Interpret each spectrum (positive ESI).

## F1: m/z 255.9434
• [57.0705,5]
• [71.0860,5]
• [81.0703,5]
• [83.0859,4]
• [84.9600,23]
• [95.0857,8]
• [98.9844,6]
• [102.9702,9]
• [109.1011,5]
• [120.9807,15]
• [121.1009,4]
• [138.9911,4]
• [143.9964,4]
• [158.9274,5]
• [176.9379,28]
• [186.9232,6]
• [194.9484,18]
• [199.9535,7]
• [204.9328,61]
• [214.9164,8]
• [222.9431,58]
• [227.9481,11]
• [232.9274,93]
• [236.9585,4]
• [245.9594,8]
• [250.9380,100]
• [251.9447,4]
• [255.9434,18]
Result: Likely inorganic or metal-containing ion. RT = 3.7 min

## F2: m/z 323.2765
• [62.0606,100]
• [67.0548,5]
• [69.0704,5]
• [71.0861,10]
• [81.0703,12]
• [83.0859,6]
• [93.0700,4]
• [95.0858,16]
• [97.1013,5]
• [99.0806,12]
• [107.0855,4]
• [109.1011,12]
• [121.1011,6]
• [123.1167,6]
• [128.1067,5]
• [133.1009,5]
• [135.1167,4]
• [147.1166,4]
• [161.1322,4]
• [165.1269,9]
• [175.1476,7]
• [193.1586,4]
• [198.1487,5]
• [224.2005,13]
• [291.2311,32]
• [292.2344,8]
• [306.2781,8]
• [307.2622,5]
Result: C20H36NO2+; most likely C20H35NO2 as [M+H]+. No structure assigned. The selected precursor is its M+1 isotope peak. RT = 3.7 min

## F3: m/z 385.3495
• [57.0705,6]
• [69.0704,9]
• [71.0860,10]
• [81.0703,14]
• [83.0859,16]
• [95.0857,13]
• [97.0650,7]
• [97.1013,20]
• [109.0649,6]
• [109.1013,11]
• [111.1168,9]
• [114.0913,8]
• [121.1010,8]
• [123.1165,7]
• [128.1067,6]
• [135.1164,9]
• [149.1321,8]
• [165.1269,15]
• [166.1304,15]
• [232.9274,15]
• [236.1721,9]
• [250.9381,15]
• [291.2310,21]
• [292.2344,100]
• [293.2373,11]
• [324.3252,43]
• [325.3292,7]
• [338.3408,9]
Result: Tentative composition C23H46NO3+. The selected precursor is its M+1 isotope peak. RT = 3.7 min

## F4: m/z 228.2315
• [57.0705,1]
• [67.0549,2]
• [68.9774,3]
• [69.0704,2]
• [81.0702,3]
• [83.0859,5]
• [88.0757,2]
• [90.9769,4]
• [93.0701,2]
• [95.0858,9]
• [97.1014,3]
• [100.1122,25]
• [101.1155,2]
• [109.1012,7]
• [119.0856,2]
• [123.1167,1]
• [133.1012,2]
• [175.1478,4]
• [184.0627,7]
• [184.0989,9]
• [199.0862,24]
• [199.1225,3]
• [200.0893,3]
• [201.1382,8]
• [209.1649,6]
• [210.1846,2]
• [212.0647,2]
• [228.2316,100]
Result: Tentative composition C14H30NO+. The call may need more than this one scan. RT = 3.7 min

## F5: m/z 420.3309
• [57.0705,11] <C4H9+>
• [70.0414,3]
• [71.0860,10] <C5H11+>
• [80.9482,4]
• [85.1015,6] <C6H13+>
• [89.0599,4]
• [90.9769,48]
• [95.0161,6]
• [107.9667,4]
• [129.1018,3]
• [133.0644,18] <C9H9O+>
• [149.0227,9]
• [171.0467,3]
• [171.1375,100] <C10H19O2+>
• [172.1407,7]
• [220.9337,11]
• [232.9274,3]
• [250.9372,6]
• [282.9045,5]
• [300.9149,5]
• [352.8348,3]
• [374.3010,5]
• [393.2602,6]
Result: Tentatively Triethylene glycol bis(2-ethylhexanoate), CCCCC(CC)C(=O)OCCOCCOCCOC(=O)C(CC)CCCC or a related isomer (C22H42O6, [M+NH4]+). RT = 3.7 min.
Chance of each structure for C22H42O6 [M+NH4]+: Triethylene glycol bis(2-ethylhexanoate), CCCCC(CC)C(=O)OCCOCCOCCOC(=O)C(CC)CCCC (47%) | CCCC(CCC)C(=O)OCCOCCOCCOC(=O)C(CCC)CCC (in silico) (3%) | other (50%)

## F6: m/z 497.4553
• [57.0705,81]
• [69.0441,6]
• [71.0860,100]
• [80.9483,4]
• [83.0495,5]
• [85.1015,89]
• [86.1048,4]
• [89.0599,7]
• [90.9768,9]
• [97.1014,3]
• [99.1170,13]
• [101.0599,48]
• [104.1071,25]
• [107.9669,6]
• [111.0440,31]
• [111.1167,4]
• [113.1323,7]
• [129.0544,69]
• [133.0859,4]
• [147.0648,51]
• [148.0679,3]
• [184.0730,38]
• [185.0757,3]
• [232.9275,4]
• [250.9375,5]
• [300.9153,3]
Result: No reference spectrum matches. No confident formula. Fragments with one fitting formula: 129.0544 C6H9O3+, 113.1323 C8H17+, 111.0440 C6H7O2+, 104.1071 C5H14NO+, 101.0599 C5H9O2+, 99.1170 C7H15+, 89.0599 C4H9O2+, 85.1015 C6H13+, 71.0860 C5H11+. Often a marker: 104.1071 (choline); isomers are possible. RT = 3.8 min

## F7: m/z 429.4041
• [57.0705,14] <C4H9+>
• [69.0704,16] <C5H9+>
• [80.9482,24]
• [81.0704,25] <C6H9+>
• [83.0858,32] <C6H11+>
• [85.0651,46] <C5H9O+>
• [89.0598,22]
• [91.0577,38]
• [95.0857,31] <C7H11+>
• [97.1013,44] <C7H13+>
• [100.0757,15] <C5H10NO+>
• [109.1011,28] <C8H13+>
• [111.1167,32] <C8H15+>
• [114.0910,20] <C6H12NO+>
• [116.0708,27] <C5H10NO2+>
• [121.1010,16]
• [123.1164,24]
• [128.1067,14] <C7H14NO+>
• [135.1164,24] <C10H15+>
• [149.1322,24] <C11H17+>
• [167.0549,21]
• [232.9273,18]
• [250.9387,19]
• [303.3036,42] <C22H39+>
• [321.3139,49] <C22H41O+>
• [338.3410,100] <C22H44NO+ (C3H9NO2 lost)>
• [339.3443,23]
• [359.0275,23]
Result: Tentative composition C25H53N2O3+. RT = 3.8 min

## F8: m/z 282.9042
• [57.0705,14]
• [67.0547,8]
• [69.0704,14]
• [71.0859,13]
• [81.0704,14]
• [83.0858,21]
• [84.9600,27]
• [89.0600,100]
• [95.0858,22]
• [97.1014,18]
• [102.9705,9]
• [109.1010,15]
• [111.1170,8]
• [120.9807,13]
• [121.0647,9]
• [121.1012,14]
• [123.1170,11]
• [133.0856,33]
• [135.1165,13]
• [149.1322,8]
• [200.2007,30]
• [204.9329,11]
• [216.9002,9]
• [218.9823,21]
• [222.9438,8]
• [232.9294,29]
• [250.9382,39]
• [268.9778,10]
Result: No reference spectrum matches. No confident formula. Fragments with one fitting formula: 81.0704 C6H9+, 71.0859 C5H11+, 69.0704 C5H9+, 67.0547 C5H7+. RT = 3.8 min

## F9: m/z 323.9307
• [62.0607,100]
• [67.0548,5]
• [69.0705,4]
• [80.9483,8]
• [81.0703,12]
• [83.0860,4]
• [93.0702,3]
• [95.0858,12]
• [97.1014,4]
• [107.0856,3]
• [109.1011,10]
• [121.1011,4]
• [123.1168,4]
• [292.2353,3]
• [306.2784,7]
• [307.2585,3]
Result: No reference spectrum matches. No confident formula. Fragments with one fitting formula: 109.1011 C8H13+, 95.0858 C7H11+, 81.0703 C6H9+. RT = 3.8 min

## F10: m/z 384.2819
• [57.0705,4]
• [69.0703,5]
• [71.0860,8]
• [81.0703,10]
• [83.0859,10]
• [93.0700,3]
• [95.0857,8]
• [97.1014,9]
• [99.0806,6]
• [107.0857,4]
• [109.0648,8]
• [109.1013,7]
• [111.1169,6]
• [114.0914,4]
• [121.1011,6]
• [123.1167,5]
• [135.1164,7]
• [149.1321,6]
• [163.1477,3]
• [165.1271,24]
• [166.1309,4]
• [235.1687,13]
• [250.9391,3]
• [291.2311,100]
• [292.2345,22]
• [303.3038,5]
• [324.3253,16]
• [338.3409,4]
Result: C22H39O5+; most likely C22H38O5 as [M+H]+. No structure assigned. The selected precursor is its M+1 isotope peak. RT = 3.8 min

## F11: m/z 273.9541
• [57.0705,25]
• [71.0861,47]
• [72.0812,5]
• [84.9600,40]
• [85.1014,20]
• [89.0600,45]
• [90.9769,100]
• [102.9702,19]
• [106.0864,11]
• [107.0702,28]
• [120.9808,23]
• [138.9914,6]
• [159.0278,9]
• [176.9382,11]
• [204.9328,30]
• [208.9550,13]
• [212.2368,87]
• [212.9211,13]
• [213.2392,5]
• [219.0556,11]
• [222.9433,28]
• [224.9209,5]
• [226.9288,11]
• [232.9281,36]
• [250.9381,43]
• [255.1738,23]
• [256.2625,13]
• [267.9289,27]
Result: Likely inorganic or metal-containing ion. RT = 3.8 min

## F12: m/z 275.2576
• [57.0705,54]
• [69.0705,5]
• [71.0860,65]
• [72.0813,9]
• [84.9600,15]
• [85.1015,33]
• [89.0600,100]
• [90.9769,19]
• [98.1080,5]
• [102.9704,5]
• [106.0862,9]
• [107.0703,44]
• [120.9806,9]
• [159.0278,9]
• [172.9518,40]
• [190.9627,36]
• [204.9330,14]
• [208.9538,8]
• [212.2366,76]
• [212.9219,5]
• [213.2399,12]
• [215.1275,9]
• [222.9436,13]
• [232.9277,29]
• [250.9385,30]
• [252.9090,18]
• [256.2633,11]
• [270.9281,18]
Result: Tentatively 2-(2-dodecoxyethoxy)ethanol, CCCCCCCCCCCCOCCOCCO or a related isomer (C16H34O3, [M+H]+). RT = 3.8 min

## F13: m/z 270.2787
• [57.0705,5] <C4H9+>
• [67.0547,2] <C5H7+>
• [69.0703,3] <C5H9+>
• [71.0861,7] <C5H11+>
• [80.9482,4]
• [81.0702,5] <C6H9+>
• [83.0858,4] <C6H11+>
• [84.9601,2]
• [85.0651,2] <C5H9O+>
• [85.1015,2] <C6H13+>
• [88.0759,2] <C4H10NO+>
• [93.0699,2] <C7H9+>
• [95.0857,8] <C7H11+>
• [97.1015,3] <C7H13+>
• [107.0856,2] <C8H11+>
• [109.0761,5]
• [109.1010,6] <C8H13+>
• [121.1011,3]
• [123.1165,3]
• [126.1021,2]
• [135.1165,3] <C10H15+>
• [149.1317,2]
• [158.1535,6] <C9H20NO+>
• [170.0921,6]
• [200.2002,12] <C12H26NO+ (C5H10 lost)>
• [224.9318,4]
• [240.2316,2] <C15H30NO+ (C2H6 lost)>
• [270.2784,100] <C17H36NO+ (precursor)>
Result: Tentative composition C17H36NO+. RT = 3.9 min

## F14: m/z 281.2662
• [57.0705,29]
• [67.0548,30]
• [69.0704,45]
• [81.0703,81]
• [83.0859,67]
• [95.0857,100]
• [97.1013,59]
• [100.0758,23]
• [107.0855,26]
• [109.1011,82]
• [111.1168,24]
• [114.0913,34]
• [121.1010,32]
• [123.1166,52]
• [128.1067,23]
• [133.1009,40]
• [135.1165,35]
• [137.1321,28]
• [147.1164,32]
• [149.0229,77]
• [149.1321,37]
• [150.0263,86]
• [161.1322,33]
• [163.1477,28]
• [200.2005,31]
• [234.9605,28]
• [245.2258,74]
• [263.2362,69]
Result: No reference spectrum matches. No confident formula. Fragments with one fitting formula: 81.0703 C6H9+, 69.0704 C5H9+, 67.0548 C5H7+. RT = 3.9 min

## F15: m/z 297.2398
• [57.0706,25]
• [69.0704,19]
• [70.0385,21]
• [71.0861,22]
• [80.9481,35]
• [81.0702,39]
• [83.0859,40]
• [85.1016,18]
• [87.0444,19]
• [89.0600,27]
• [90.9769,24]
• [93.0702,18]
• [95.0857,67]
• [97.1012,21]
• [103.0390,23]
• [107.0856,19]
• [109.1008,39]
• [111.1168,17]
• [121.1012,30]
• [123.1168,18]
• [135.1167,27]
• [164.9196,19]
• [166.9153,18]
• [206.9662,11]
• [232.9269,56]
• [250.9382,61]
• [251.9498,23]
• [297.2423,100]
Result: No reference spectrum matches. No confident formula. Fragments with one fitting formula: 97.1012 C7H13+, 95.0857 C7H11+, 93.0702 C7H9+, 89.0600 C4H9O2+, 87.0444 C4H7O2+, 85.1016 C6H13+, 83.0859 C6H11+, 81.0702 C6H9+, 71.0861 C5H11+, 69.0704 C5H9+. Often a marker: 89.0600 (polyethylene glycol unit); isomers are possible. RT = 3.9 min

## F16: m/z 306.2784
• [67.0548,45] <C5H7+>
• [69.0704,18] <C5H9+>
• [72.0449,100] <C3H6NO+>
• [81.0702,88] <C6H9+>
• [83.0859,17] <C6H11+>
• [90.9769,72]
• [93.0702,20] <C7H9+>
• [95.0857,100] <C7H11+>
• [107.0853,18] <C8H11+>
• [107.9669,75]
• [109.1012,66] <C8H13+>
• [114.0915,48] <C6H12NO+>
• [121.1011,21]
• [123.1168,37]
• [128.1067,50] <C7H14NO+>
• [135.1167,16] <C10H15+>
• [137.1321,16] <C10H17+>
• [142.1225,34] <C8H16NO+>
• [149.1322,16] <C11H17+>
• [156.1379,36] <C9H18NO+>
• [170.1537,32] <C10H20NO+>
• [184.1693,21] <C11H22NO+>
• [198.1850,20] <C12H24NO+>
• [256.9044,26]
• [258.9294,21]
• [266.8923,17]
• [274.9139,26]
• [306.2788,84] <C20H36NO+ (precursor)>
Result: Tentatively the lipid FA 18:3 amide of dimethylamine (C20H35NO, [M+H]+). RT = 4.0 min

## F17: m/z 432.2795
• [70.0403,6]
• [80.9482,9]
• [85.0651,5] <C5H9O+>
• [87.0444,7] <C4H7O2+>
• [89.0600,100] <C4H9O2+>
• [90.9770,11]
• [91.0578,7]
• [107.0704,6] <C4H11O3+>
• [119.0855,9] <C9H11+>
• [123.1168,5]
• [133.0856,68] <C6H13O3+>
• [164.9198,7]
• [177.1115,6] <C8H17O4+>
• [181.0755,8]
• [202.1062,5]
• [224.9386,5]
• [227.0640,7]
• [232.9275,8]
• [241.0808,4]
• [250.9382,6]
• [283.1259,5]
• [316.0901,5]
• [349.0675,13]
Result: [M+NH4]+ of C18H38O10, probably Nonaethylene glycol, OCCOCCOCCOCCOCCOCCOCCOCCOCCO. Likely class: Organooxygen compounds. A better scan would help confirm this. RT = 4.0 min.
Chance of each structure for C18H38O10 [M+NH4]+: Nonaethylene glycol, OCCOCCOCCOCCOCCOCCOCCOCCOCCO (74%) | other (26%)

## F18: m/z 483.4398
• [57.0705,87] <C4H9+>
• [58.0656,4]
• [71.0860,90] <C5H11+>
• [80.9482,17]
• [81.0705,8] <C6H9+>
• [83.0858,5] <C6H11+>
• [85.1015,100] <C6H13+>
• [89.0600,34]
• [90.9769,32]
• [97.1016,9] <C7H13+>
• [99.1170,12] <C7H15+>
• [100.1123,10]
• [101.0598,56] <C5H9O2+>
• [107.9669,15]
• [111.0441,36] <C6H7O2+>
• [116.0526,4]
• [123.1168,9]
• [125.0961,11] <C8H13O+>
• [129.0543,80] <C6H9O3+>
• [133.0857,21]
• [140.1426,21]
• [147.0646,44] <C6H11O4+>
• [177.1118,4]
• [202.1070,10]
• [212.2364,5]
• [220.9342,5]
• [232.9277,20]
• [250.9383,20]
Result: C30H59O4+; most likely C30H58O4 as [M+H]+. No structure assigned. Likely class: Fatty Acyls. RT = 4.0 min.
Chance of each structure for C30H58O4 [M+H]+: bis(10-methylundecyl) hexanedioate, CC(C)CCCCCCCCCOC(=O)CCCCC(=O)OCCCCCCCCCC(C)C (18%) | didodecyl hexanedioate, CCCCCCCCCCCCOC(=O)CCCCC(=O)OCCCCCCCCCCCC (11%) | other (71%)

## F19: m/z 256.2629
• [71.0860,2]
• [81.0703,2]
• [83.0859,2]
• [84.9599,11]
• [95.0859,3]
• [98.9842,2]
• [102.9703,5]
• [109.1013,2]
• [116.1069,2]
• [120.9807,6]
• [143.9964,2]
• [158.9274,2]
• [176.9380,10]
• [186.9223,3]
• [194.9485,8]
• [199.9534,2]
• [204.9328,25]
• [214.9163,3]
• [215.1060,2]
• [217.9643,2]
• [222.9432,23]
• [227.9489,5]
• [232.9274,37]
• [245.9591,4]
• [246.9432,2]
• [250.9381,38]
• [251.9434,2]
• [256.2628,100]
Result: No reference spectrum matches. No confident formula. Fragments with one fitting formula: 83.0859 C6H11+, 71.0860 C5H11+. RT = 4.0 min

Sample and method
Instrument: Q Exactive Plus
Run type: pooled QC
Dataset: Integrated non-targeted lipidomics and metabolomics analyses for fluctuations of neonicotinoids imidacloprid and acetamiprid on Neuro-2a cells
